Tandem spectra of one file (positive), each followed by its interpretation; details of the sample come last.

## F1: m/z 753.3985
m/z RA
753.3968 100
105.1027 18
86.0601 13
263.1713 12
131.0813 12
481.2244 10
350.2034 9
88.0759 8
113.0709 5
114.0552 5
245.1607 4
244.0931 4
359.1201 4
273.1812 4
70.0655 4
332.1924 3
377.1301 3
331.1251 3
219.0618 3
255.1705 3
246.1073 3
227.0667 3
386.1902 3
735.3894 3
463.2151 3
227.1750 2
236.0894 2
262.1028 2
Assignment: Precursor loses H2O to 735.3894. Fragments with one fitting formula: 131.0813 C5H11N2O2+, 114.0552 C5H8NO2+, 113.0709 C5H9N2O+, 105.1027 C4H13N2O+, 88.0759 C4H10NO+, 86.0601 C4H8NO+, 70.0655 C4H8N+. Eluted at 75 s.

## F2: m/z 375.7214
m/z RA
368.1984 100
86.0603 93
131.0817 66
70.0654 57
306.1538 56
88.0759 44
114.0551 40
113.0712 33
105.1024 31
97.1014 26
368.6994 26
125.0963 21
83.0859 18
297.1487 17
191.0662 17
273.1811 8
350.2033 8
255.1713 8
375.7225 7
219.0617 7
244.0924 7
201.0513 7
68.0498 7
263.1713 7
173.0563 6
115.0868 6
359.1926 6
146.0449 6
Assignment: Fragments with one fitting formula: 125.0963 C8H13O+, 115.0868 C5H11N2O+, 114.0551 C5H8NO2+, 113.0712 C5H9N2O+, 105.1024 C4H13N2O+, 97.1014 C7H13+, 88.0759 C4H10NO+, 86.0603 C4H8NO+, 83.0859 C6H11+, 70.0654 C4H8N+, 68.0498 C4H6N+. Eluted at 76 s.

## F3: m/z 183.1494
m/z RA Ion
181.1336 100
149.1074 76 C9H13N2+ (loss of CH6O)
183.1491 61 C10H19N2O+ (precursor)
123.0917 16 C7H11N2+ (loss of C3H8O)
124.0995 13
109.0761 9 C6H9N2+ (loss of C4H10O)
115.0862 9 C5H11N2O+ (loss of C5H8)
150.1104 8
111.0919 8 C6H11N2+ (loss of C4H8O)
141.1029 7 C7H13N2O+ (loss of C3H6)
139.0864 5 C7H11N2O+ (loss of C3H8)
97.0399 5 C4H5N2O+ (loss of C6H14)
164.1304 4
163.1237 4
81.0447 3
69.0450 3
107.0608 3
108.0675 3
96.0678 3
98.0840 3
83.0609 2
85.0396 2
Assignment: Ion C10H19N2O+, likely [M+H]+ of C10H18N2O; structure open. Confidence 0.71. Eluted at 79 s.

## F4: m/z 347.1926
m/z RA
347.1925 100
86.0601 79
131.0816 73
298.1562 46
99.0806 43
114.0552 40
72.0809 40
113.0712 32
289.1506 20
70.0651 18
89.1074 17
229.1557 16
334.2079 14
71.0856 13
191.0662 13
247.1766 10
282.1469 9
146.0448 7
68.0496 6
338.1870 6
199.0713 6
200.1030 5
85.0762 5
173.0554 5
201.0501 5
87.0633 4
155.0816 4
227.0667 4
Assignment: Fragments with one fitting formula: 173.0554 C6H9N2O4+, 131.0816 C5H11N2O2+, 114.0552 C5H8NO2+, 113.0712 C5H9N2O+, 99.0806 C6H11O+, 89.1074 C4H13N2+, 86.0601 C4H8NO+, 85.0762 C4H9N2+, 72.0809 C4H10N+, 71.0856 C5H11+, 70.0651 C4H8N+, 68.0496 C4H6N+. Eluted at 80 s.

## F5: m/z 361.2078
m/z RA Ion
361.2070 100 C15H29N4O6+ (precursor)
181.1333 59 C10H17N2O+ (loss of C5H12N2O5)
352.2023 57
70.0652 48 C4H8N+
86.0601 28 C4H8NO+
72.0808 22 C4H10N+
352.7032 20
131.0813 19 C5H11N2O2+
113.0708 17 C5H9N2O+
97.1012 15 C7H13+
114.0548 12 C5H8NO2+
89.1073 11 C4H13N2+
115.0868 10 C5H11N2O+
182.1334 9
290.1579 9
353.1990 8
83.0858 8 C6H11+
191.0661 7 C6H11N2O5+ (loss of C9H18N2O)
125.0960 6 C8H13O+
303.1471 5
98.0596 5 C5H8NO+
247.1758 4 C10H23N4O3+ (loss of C5H6O3)
146.0444 4 C5H8NO4+
291.1489 4
86.0967 4 C5H12N+
334.2085 4
200.1391 4 C9H18N3O2+ (loss of C6H11NO4)
245.1284 4 C14H17N2O2+ (loss of CH12N2O4)
Assignment: Ion formula probably C15H29N4O6+. The call may need more than this one scan. Confidence 0.58. Eluted at 81 s.

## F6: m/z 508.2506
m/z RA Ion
110.0713 100 C5H8N3+
508.2495 66 C22H34N7O7+ (precursor)
86.0963 18 C5H12N+
227.1130 11
377.2009 8
111.0739 6
86.0605 6 C4H8NO+
377.7061 5
83.0602 4 C4H7N2+
209.1024 4
381.1843 4
131.0820 4
156.0767 3
261.1244 3
93.0448 3
166.0613 3
70.0656 3
381.6837 3
291.1439 2
181.1073 2
138.0663 2
Assignment: Ion C22H34N7O7+, likely [M+H]+ of C22H33N7O7; structure open. A better scan would help confirm this. Confidence 0.80. Eluted at 82 s.
Candidates for C22H33N7O7 [M+H]+, with the chance of each: CCC(C)C(NC(=O)CNC(=O)C1CCC(=O)N1)C(=O)NC(Cc1cnc[nH]1)C(=O)NC(C)C(=O)O (in silico), p=15%; none of these, p=85%

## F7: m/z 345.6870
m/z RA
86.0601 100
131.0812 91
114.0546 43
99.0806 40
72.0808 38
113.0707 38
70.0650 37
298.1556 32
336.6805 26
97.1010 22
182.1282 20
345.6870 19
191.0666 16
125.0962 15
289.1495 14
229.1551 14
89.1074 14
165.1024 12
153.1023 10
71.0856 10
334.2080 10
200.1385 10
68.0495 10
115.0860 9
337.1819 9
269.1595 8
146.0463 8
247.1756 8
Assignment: Fragments with one fitting formula: 131.0812 C5H11N2O2+, 125.0962 C8H13O+, 115.0860 C5H11N2O+, 114.0546 C5H8NO2+, 113.0707 C5H9N2O+, 99.0806 C6H11O+, 97.1010 C7H13+, 89.1074 C4H13N2+, 86.0601 C4H8NO+, 72.0808 C4H10N+, 71.0856 C5H11+, 70.0650 C4H8N+, 68.0495 C4H6N+. Eluted at 83 s.

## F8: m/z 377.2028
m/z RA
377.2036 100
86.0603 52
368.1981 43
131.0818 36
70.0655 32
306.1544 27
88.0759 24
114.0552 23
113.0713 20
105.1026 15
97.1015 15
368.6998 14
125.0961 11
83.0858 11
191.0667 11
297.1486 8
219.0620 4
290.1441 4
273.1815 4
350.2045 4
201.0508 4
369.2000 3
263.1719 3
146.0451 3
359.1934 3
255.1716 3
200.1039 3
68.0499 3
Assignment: Fragments with one fitting formula: 125.0961 C8H13O+, 114.0552 C5H8NO2+, 113.0713 C5H9N2O+, 105.1026 C4H13N2O+, 97.1015 C7H13+, 88.0759 C4H10NO+, 86.0603 C4H8NO+, 83.0858 C6H11+, 70.0655 C4H8N+, 68.0499 C4H6N+. Eluted at 90 s.

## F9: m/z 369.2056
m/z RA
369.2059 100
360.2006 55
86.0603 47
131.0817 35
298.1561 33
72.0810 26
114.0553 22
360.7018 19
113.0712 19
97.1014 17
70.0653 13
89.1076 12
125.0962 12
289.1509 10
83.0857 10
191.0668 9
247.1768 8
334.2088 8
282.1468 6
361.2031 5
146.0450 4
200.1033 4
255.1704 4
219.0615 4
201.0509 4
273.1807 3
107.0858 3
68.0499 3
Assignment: Fragments with one fitting formula: 125.0962 C8H13O+, 114.0553 C5H8NO2+, 113.0712 C5H9N2O+, 107.0858 C8H11+, 97.1014 C7H13+, 89.1076 C4H13N2+, 86.0603 C4H8NO+, 83.0857 C6H11+, 72.0810 C4H10N+, 70.0653 C4H8N+, 68.0499 C4H6N+. Eluted at 107 s.

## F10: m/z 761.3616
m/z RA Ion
761.3614 100 C29H54N8NaO14+ (precursor)
247.1774 8 C13H24N2NaO+
441.1948 5
Assignment: Ion formula probably C29H54N8NaO14+. Another ion of the same compound would help confirm this. Confidence 0.60. Eluted at 109 s.

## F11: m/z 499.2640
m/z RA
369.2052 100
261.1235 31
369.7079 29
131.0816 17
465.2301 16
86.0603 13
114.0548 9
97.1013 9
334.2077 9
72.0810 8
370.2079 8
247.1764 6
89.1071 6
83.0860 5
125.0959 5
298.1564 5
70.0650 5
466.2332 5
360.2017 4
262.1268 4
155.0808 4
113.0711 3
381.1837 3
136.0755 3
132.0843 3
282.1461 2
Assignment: Candidate ion formulas, none certain: C24H39N2O9+ (80% of fragment height). Fragments with one fitting formula: 131.0816 C5H11N2O2+, 125.0959 C8H13O+, 114.0548 C5H8NO2+, 97.1013 C7H13+, 89.1071 C4H13N2+, 86.0603 C4H8NO+, 83.0860 C6H11+, 72.0810 C4H10N+. Eluted at 113 s.

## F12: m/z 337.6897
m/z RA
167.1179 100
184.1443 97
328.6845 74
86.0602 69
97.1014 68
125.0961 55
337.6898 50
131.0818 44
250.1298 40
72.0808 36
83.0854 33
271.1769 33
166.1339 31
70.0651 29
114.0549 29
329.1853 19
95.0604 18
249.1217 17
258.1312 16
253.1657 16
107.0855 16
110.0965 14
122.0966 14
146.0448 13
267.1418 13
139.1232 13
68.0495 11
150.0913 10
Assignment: Fragments with one fitting formula: 125.0961 C8H13O+, 122.0966 C8H12N+, 114.0549 C5H8NO2+, 110.0965 C7H12N+, 107.0855 C8H11+, 97.1014 C7H13+, 95.0604 C5H7N2+, 86.0602 C4H8NO+, 83.0854 C6H11+, 72.0808 C4H10N+, 70.0651 C4H8N+, 68.0495 C4H6N+. Eluted at 114 s.

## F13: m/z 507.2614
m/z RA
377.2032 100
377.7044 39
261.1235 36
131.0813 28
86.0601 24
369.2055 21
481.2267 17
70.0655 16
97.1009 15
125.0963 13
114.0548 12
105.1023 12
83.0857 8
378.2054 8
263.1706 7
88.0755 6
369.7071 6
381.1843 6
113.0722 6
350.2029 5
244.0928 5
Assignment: Fragments with one fitting formula: 131.0813 C5H11N2O2+, 125.0963 C8H13O+, 114.0548 C5H8NO2+, 105.1023 C4H13N2O+, 97.1009 C7H13+, 88.0755 C4H10NO+, 86.0601 C4H8NO+, 83.0857 C6H11+, 70.0655 C4H8N+. Eluted at 117 s.

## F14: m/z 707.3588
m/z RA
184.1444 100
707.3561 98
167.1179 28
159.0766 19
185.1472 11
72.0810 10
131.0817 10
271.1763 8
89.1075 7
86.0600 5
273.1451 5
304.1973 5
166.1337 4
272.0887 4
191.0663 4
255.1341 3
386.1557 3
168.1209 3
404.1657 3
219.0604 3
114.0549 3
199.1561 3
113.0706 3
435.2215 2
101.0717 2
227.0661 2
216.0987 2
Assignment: Fragments with one fitting formula: 167.1179 C9H15N2O+, 89.1075 C4H13N2+, 86.0600 C4H8NO+, 72.0810 C4H10N+. Eluted at 128 s.

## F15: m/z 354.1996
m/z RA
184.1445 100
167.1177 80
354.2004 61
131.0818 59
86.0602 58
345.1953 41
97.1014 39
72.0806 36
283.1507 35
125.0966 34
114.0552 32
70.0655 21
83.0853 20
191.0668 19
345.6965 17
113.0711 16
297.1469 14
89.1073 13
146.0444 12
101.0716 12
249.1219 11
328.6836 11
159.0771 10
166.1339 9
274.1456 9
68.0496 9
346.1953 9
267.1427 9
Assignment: Fragments with one fitting formula: 167.1177 C9H15N2O+, 125.0966 C8H13O+, 114.0552 C5H8NO2+, 113.0711 C5H9N2O+, 97.1014 C7H13+, 89.1073 C4H13N2+, 86.0602 C4H8NO+, 83.0853 C6H11+, 72.0806 C4H10N+, 70.0655 C4H8N+, 68.0496 C4H6N+. Eluted at 135 s.

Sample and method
Organism: Burkholderia cenocepacia
MS platform: impact II
Medium: M9 minimal medium
Method: positive mode, impact II
Genotype: hmgA mutant (pyomelanin-producing)
Extract: C18 SPE
Strain: K56-2
Title: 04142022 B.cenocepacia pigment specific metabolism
